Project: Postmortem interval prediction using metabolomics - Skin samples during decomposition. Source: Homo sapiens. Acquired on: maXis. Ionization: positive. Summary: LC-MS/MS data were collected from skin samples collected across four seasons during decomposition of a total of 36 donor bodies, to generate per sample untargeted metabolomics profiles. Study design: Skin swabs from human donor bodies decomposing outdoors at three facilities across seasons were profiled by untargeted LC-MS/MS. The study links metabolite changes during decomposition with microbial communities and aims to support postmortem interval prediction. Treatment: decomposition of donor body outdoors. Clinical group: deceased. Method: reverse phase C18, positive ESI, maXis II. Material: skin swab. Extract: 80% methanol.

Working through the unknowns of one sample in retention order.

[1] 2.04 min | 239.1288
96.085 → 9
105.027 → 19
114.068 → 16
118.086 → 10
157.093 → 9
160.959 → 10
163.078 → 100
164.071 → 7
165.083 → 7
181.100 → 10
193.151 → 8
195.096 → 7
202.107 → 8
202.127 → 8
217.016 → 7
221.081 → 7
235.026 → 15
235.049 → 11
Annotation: Composition C13H19O4+; not identified further. A better scan would help confirm this. Some main peaks are unassigned, so the spectrum may be mixed.

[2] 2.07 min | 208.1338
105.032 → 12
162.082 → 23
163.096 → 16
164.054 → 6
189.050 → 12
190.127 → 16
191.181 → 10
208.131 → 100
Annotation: Best ion formula, uncertain: C12H18NO2+. A better scan would help confirm this.

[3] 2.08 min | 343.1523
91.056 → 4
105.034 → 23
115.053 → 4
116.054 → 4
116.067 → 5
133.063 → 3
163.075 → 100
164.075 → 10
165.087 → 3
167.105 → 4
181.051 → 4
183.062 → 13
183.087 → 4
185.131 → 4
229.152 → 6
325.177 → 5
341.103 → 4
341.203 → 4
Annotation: [M+H]+ of C20H22O5; best candidate, uncertain: Di(propylene glycol) dibenzoate, CC(COCC(C)OC(=O)c1ccccc1)OC(=O)c1ccccc1.
Peak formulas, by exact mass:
- 105.034 C7H5O+
- 163.075 C10H11O2+
Possible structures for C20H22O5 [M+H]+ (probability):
- Di(propylene glycol) dibenzoate, CC(COCC(C)OC(=O)c1ccccc1)OC(=O)c1ccccc1, p=63%
- 2-(2-benzoyloxypropoxy)propyl benzoate, CC(COC(=O)c1ccccc1)OCC(C)OC(=O)c1ccccc1, p=8%
- 3-(3-benzoyloxypropoxy)propyl benzoate, O=C(OCCCOCCCOC(=O)c1ccccc1)c1ccccc1, p=6%
- not listed, p=23%

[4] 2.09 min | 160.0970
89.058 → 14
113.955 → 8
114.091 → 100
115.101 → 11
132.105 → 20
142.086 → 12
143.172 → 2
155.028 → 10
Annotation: Ion C7H14NO3+, likely [M+H]+ of C7H13NO3; structure open. A better scan would help confirm this.
Peak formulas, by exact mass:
- 89.058 C4H9O2+
- 114.091 C6H12NO+
- 142.086 C7H12NO2+

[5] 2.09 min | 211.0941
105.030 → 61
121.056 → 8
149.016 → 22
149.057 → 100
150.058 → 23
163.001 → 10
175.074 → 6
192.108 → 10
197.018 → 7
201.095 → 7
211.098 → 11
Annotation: Composition C11H15O4+; not identified further. A better scan would help confirm this. Some main peaks are unassigned, so the spectrum may be mixed.

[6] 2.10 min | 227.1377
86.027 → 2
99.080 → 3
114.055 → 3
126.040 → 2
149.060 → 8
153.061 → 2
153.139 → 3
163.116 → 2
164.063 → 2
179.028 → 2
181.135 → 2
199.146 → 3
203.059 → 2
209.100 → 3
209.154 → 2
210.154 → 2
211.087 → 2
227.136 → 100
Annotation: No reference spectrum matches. No formula scored well. Neutral losses: C2H2O3 to 153.139.

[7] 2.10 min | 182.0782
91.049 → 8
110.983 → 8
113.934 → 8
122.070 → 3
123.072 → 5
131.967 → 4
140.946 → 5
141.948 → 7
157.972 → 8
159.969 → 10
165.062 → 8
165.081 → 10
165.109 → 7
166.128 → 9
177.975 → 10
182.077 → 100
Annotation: Composition C7H13NNaO3+; not identified further. Another ion of the same compound would help confirm this.

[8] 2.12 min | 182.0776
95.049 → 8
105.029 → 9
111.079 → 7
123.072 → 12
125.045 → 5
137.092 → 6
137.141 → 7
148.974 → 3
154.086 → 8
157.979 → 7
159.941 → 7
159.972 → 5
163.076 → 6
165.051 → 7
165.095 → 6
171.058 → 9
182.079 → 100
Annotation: Composition C7H13NNaO3+; not identified further. Another ion of the same compound would help confirm this.
